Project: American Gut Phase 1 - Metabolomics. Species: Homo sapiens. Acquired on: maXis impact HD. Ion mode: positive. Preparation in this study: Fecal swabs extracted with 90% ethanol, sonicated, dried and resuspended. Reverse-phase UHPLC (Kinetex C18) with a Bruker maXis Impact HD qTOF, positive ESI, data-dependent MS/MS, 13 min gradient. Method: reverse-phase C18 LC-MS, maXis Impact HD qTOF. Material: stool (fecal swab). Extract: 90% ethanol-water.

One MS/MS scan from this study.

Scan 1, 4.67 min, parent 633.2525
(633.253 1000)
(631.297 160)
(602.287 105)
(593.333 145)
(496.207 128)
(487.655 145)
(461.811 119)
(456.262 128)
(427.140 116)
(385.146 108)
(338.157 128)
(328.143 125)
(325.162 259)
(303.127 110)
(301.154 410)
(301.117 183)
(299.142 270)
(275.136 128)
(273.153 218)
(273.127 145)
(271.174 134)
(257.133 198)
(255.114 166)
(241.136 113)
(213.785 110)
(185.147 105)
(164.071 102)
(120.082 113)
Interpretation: Tentative composition C33H37N4O9+. This spectrum alone may not be enough to confirm it.
Annotated peaks: 164.071: C9H10NO2+ | 299.142: C22H19O+ | 301.117: C16H17N2O4+ | 301.154: C17H21N2O3+ | 328.143: C21H18N3O+ | 385.146: C16H23N3O8+• | 456.262: C29H34N3O2+ loss of C4H3NO7 | 496.207: C26H30N3O7+ loss of C7H7NO2 | 633.253: precursor
